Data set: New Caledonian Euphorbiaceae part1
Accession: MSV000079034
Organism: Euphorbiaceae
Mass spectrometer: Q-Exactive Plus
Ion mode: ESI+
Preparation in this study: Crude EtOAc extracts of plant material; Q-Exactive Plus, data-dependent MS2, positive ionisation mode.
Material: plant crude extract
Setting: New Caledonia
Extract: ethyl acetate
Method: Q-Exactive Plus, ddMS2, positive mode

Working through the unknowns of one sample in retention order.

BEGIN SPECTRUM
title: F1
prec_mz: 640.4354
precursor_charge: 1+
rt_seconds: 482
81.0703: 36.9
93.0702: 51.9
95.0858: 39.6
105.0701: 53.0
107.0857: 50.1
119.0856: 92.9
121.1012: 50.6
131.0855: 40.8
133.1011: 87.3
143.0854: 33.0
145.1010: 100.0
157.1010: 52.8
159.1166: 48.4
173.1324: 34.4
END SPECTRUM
Small ions: 173.1324 C13H17+, 159.1166 C12H15+, 157.1010 C12H13+, 143.0854 C11H11+, 131.0855 C10H11+, 119.0856 C9H11+, 107.0857 C8H11+, 105.0701 C8H9+, 95.0858 C7H11+, 93.0702 C7H9+, 81.0703 C6H9+. Formula: undetermined. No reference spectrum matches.

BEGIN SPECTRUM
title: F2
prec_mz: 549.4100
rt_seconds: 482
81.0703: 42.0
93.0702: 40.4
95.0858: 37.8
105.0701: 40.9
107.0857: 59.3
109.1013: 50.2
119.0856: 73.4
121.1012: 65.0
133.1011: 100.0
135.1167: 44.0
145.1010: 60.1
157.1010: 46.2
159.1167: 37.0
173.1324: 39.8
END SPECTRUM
Small ions: 173.1324 C13H17+, 159.1167 C12H15+, 157.1010 C12H13+, 119.0856 C9H11+, 109.1013 C8H13+, 107.0857 C8H11+, 105.0701 C8H9+, 95.0858 C7H11+, 93.0702 C7H9+, 81.0703 C6H9+. Formula: undetermined. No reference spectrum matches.

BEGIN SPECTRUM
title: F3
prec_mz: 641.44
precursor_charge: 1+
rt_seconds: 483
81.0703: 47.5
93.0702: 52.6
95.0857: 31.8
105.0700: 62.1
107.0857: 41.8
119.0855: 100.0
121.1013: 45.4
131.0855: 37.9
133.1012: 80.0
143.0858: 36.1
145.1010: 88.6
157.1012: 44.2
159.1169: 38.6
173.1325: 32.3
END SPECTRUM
Tentative composition C42H58NO4+. What was isolated is the M+1 isotope of that ion.

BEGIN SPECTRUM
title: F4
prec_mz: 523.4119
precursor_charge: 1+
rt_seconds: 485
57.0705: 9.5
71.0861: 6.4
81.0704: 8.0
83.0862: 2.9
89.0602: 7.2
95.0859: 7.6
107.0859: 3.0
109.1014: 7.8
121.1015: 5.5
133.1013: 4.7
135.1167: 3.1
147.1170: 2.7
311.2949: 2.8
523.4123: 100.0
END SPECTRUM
Small ions: 109.1014 C8H13+, 107.0859 C8H11+, 95.0859 C7H11+, 89.0602 C4H9O2+, 83.0862 C6H11+, 81.0704 C6H9+, 71.0861 C5H11+, 57.0705 C4H9+. Formula: undetermined. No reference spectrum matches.

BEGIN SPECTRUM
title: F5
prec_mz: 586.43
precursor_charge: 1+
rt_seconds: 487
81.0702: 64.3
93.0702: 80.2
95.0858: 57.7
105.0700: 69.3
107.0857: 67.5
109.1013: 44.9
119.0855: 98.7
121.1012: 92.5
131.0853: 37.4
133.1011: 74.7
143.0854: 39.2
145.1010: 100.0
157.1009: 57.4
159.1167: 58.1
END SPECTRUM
Small ions: 159.1167 C12H15+, 157.1009 C12H13+, 143.0854 C11H11+, 131.0853 C10H11+, 119.0855 C9H11+, 109.1013 C8H13+, 107.0857 C8H11+, 105.0700 C8H9+, 95.0858 C7H11+, 93.0702 C7H9+, 81.0702 C6H9+. Formula: undetermined. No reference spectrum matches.

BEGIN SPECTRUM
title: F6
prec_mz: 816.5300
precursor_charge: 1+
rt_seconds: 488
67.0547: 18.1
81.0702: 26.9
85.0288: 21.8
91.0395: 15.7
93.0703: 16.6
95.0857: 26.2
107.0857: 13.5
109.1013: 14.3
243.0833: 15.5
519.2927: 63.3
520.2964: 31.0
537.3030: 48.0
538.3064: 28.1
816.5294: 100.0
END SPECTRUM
Tentative composition C45H76NaO11+. What was isolated is the M+1 isotope of that ion.

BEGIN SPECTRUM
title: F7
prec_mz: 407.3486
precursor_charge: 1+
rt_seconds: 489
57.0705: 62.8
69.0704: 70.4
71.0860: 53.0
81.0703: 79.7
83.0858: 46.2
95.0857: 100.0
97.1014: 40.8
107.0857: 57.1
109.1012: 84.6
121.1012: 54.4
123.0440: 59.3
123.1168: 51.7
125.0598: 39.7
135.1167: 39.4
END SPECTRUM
Small ions: 125.0598 C7H9O2+, 123.0440 C7H7O2+, 109.1012 C8H13+, 107.0857 C8H11+, 97.1014 C7H13+, 95.0857 C7H11+, 83.0858 C6H11+, 81.0703 C6H9+, 71.0860 C5H11+, 69.0704 C5H9+, 57.0705 C4H9+. Formula: undetermined. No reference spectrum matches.

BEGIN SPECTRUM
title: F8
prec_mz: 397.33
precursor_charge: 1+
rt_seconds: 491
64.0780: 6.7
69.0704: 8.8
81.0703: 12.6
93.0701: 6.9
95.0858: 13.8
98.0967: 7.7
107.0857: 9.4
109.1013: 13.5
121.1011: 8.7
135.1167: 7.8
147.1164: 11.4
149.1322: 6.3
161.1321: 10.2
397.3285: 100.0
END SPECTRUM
Small ions: 161.1321 C12H17+, 149.1322 C11H17+, 109.1013 C8H13+, 107.0857 C8H11+, 98.0967 C6H12N+, 95.0858 C7H11+, 93.0701 C7H9+, 81.0703 C6H9+, 69.0704 C5H9+. Formula: undetermined. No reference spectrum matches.

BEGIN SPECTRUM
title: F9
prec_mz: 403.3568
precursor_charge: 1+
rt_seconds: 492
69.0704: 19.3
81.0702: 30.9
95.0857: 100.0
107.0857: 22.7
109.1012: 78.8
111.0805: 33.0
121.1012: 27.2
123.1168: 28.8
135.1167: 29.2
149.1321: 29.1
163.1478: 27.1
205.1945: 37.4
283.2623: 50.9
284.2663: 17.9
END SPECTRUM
Small ions: 163.1478 C12H19+, 149.1321 C11H17+, 111.0805 C7H11O+, 109.1012 C8H13+, 107.0857 C8H11+, 95.0857 C7H11+, 81.0702 C6H9+, 69.0704 C5H9+. Formula: undetermined. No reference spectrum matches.

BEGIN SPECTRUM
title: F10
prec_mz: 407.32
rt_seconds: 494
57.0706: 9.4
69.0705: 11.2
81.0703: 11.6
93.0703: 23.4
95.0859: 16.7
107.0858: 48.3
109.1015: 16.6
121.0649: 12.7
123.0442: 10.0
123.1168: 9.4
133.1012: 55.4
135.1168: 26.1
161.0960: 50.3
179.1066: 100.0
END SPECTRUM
Small ions: 123.0442 C7H7O2+, 121.0649 C8H9O+, 109.1015 C8H13+, 107.0858 C8H11+, 95.0859 C7H11+, 93.0703 C7H9+, 81.0703 C6H9+, 69.0705 C5H9+. Formula: undetermined. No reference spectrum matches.

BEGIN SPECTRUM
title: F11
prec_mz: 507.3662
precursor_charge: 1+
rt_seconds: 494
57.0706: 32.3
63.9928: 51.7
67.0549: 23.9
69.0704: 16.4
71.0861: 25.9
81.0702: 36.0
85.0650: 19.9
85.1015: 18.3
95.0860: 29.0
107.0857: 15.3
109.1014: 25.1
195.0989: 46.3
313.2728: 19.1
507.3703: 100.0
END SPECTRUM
Small ions: 109.1014 C8H13+, 107.0857 C8H11+, 95.0860 C7H11+, 85.1015 C6H13+, 85.0650 C5H9O+, 81.0702 C6H9+, 71.0861 C5H11+, 69.0704 C5H9+, 67.0549 C5H7+. Formula: undetermined. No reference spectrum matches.

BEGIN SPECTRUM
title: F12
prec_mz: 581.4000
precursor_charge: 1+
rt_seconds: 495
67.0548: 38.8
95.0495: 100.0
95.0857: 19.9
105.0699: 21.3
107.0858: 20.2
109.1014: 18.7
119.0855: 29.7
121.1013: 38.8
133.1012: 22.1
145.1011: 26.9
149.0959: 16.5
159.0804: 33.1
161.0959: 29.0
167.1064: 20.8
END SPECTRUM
Small ions: 119.0855 C9H11+, 109.1014 C8H13+, 107.0858 C8H11+, 105.0699 C8H9+, 95.0857 C7H11+, 95.0495 C6H7O+, 67.0548 C5H7+. Formula: undetermined. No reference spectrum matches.

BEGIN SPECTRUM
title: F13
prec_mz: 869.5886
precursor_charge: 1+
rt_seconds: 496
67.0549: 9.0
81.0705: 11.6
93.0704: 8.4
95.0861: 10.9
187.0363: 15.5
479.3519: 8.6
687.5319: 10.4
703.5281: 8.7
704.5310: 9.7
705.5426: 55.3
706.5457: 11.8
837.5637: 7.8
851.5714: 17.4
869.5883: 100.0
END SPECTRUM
Small ions: 95.0861 C7H11+, 93.0704 C7H9+, 81.0705 C6H9+, 67.0549 C5H7+. Formula: undetermined. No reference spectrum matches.

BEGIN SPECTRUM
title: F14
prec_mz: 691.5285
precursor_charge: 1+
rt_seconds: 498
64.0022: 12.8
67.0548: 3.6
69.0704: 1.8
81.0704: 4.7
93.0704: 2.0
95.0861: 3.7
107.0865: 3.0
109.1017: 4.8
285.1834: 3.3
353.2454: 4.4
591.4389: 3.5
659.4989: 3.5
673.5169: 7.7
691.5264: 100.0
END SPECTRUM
Small ions: 109.1017 C8H13+, 95.0861 C7H11+, 93.0704 C7H9+, 81.0704 C6H9+, 69.0704 C5H9+, 67.0548 C5H7+. Formula: undetermined. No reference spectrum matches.

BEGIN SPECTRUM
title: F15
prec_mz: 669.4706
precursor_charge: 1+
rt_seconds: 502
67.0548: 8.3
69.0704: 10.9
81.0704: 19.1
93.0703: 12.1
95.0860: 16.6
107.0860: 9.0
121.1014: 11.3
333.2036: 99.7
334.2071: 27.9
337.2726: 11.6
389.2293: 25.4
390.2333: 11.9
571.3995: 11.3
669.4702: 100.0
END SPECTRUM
Small ions: 107.0860 C8H11+, 95.0860 C7H11+, 93.0703 C7H9+, 81.0704 C6H9+, 69.0704 C5H9+, 67.0548 C5H7+. Formula: undetermined. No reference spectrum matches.

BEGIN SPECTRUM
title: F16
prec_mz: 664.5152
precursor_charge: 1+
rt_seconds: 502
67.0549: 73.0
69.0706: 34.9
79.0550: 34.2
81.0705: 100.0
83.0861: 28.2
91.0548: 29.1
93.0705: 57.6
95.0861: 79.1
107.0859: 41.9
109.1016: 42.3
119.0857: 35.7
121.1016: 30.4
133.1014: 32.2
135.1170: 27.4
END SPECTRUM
Small ions: 119.0857 C9H11+, 109.1016 C8H13+, 107.0859 C8H11+, 95.0861 C7H11+, 93.0705 C7H9+, 91.0548 C7H7+, 83.0861 C6H11+, 81.0705 C6H9+, 67.0549 C5H7+. Formula: undetermined. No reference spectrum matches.

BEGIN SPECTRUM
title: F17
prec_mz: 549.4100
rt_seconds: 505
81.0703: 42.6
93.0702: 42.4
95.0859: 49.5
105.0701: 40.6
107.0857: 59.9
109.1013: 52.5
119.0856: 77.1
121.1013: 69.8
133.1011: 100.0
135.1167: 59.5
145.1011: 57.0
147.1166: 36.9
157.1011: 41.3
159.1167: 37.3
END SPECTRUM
Small ions: 159.1167 C12H15+, 157.1011 C12H13+, 119.0856 C9H11+, 109.1013 C8H13+, 107.0857 C8H11+, 105.0701 C8H9+, 95.0859 C7H11+, 93.0702 C7H9+, 81.0703 C6H9+. Formula: undetermined. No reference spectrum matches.

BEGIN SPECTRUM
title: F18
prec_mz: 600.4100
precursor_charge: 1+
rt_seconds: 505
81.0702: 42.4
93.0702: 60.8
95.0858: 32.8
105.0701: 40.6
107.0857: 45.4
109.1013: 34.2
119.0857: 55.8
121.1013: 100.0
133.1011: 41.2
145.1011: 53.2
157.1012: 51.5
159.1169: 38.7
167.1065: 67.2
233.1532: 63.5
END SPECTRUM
Small ions: 159.1169 C12H15+, 157.1012 C12H13+, 119.0857 C9H11+, 109.1013 C8H13+, 107.0857 C8H11+, 105.0701 C8H9+, 95.0858 C7H11+, 93.0702 C7H9+, 81.0702 C6H9+. Formula: undetermined. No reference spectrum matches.

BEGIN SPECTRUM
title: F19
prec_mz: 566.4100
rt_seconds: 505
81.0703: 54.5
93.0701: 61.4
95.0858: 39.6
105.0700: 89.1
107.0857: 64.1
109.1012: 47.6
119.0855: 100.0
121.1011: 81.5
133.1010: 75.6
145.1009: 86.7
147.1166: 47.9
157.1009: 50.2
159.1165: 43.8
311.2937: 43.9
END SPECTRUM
Small ions: 159.1165 C12H15+, 157.1009 C12H13+, 119.0855 C9H11+, 109.1012 C8H13+, 107.0857 C8H11+, 105.0700 C8H9+, 95.0858 C7H11+, 93.0701 C7H9+, 81.0703 C6H9+. Formula: undetermined. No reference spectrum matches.

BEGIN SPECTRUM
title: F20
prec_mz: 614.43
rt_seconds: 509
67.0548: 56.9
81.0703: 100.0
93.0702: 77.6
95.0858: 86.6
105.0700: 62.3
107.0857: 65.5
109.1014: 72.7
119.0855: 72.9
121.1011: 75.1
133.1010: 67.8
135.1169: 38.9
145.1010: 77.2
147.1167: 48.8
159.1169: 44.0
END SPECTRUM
Tentative composition C41H57O4+. What was isolated is the M+1 isotope of that ion.

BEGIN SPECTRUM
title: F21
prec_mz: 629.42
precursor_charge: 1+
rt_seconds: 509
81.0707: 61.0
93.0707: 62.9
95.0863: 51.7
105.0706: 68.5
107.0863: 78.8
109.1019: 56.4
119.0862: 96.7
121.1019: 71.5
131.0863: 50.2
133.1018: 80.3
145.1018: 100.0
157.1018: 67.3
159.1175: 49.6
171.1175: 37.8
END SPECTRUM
Small ions: 171.1175 C13H15+, 159.1175 C12H15+, 157.1018 C12H13+, 131.0863 C10H11+, 119.0862 C9H11+, 109.1019 C8H13+, 107.0863 C8H11+. Formula: undetermined. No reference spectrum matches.

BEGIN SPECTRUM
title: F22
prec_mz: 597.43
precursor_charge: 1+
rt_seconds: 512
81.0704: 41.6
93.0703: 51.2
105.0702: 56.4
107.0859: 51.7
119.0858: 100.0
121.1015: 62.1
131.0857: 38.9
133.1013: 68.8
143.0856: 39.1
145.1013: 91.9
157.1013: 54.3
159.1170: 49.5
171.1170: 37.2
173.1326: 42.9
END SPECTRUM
Small ions: 173.1326 C13H17+, 171.1170 C13H15+, 159.1170 C12H15+, 157.1013 C12H13+, 143.0856 C11H11+, 131.0857 C10H11+, 119.0858 C9H11+, 107.0859 C8H11+, 105.0702 C8H9+, 93.0703 C7H9+, 81.0704 C6H9+. Formula: undetermined. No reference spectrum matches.

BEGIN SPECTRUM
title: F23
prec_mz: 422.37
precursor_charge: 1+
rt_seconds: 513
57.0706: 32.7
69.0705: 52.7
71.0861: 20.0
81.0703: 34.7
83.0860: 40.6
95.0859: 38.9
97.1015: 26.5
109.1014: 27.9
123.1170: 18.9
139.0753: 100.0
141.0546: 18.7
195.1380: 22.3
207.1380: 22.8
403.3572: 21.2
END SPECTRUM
Small ions: 141.0546 C7H9O3+, 109.1014 C8H13+, 97.1015 C7H13+, 95.0859 C7H11+, 83.0860 C6H11+, 81.0703 C6H9+, 71.0861 C5H11+, 69.0705 C5H9+. Formula: undetermined. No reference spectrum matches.

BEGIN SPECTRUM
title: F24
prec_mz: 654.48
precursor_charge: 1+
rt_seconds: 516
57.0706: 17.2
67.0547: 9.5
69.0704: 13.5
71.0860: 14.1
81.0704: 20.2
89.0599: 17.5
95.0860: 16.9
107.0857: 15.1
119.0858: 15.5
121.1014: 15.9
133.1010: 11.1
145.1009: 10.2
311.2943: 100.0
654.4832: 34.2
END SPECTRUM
Small ions: 119.0858 C9H11+, 107.0857 C8H11+, 95.0860 C7H11+, 89.0599 C4H9O2+, 81.0704 C6H9+, 71.0860 C5H11+, 69.0704 C5H9+, 67.0547 C5H7+, 57.0706 C4H9+. Formula: undetermined. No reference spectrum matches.

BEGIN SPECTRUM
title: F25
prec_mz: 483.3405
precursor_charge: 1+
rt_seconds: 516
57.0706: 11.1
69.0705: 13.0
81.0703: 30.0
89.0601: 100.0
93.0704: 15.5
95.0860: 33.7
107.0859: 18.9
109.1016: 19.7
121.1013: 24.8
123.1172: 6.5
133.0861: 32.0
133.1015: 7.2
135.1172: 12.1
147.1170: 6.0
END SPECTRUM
Small ions: 109.1016 C8H13+, 107.0859 C8H11+, 95.0860 C7H11+, 93.0704 C7H9+, 89.0601 C4H9O2+, 81.0703 C6H9+, 69.0705 C5H9+. Formula: undetermined. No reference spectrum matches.

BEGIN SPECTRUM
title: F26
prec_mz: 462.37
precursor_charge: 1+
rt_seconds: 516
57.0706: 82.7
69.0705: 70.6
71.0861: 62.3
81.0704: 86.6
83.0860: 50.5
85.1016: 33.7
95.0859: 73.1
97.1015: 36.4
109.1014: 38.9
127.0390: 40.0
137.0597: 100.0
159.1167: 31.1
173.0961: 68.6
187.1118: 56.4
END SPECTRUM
Small ions: 159.1167 C12H15+, 127.0390 C6H7O3+, 109.1014 C8H13+, 97.1015 C7H13+, 95.0859 C7H11+, 85.1016 C6H13+, 83.0860 C6H11+, 81.0704 C6H9+, 71.0861 C5H11+, 69.0705 C5H9+, 57.0706 C4H9+. Formula: undetermined. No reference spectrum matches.

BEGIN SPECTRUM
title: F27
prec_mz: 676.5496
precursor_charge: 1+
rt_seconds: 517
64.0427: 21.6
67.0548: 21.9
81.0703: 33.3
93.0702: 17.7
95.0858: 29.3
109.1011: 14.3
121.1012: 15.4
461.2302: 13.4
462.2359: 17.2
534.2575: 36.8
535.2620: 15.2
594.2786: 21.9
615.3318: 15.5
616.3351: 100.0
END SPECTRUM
Small ions: 109.1011 C8H13+, 95.0858 C7H11+, 93.0702 C7H9+, 81.0703 C6H9+, 67.0548 C5H7+. Formula: undetermined. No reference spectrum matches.

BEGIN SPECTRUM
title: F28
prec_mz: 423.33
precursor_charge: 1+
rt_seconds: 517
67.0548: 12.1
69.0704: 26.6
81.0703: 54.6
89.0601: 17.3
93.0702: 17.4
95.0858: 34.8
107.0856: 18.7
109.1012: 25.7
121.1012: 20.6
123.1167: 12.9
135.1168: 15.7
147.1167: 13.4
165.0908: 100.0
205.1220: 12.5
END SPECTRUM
Small ions: 109.1012 C8H13+, 107.0856 C8H11+, 95.0858 C7H11+, 93.0702 C7H9+, 89.0601 C4H9O2+, 81.0703 C6H9+, 69.0704 C5H9+, 67.0548 C5H7+. Formula: undetermined. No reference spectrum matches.

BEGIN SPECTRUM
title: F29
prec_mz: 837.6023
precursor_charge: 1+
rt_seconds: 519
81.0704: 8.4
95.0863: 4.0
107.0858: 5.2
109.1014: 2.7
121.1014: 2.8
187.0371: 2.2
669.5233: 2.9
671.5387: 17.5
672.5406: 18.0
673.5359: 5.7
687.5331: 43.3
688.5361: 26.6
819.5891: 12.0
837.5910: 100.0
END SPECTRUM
Small ions: 109.1014 C8H13+, 107.0858 C8H11+, 81.0704 C6H9+. Formula: undetermined. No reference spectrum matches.
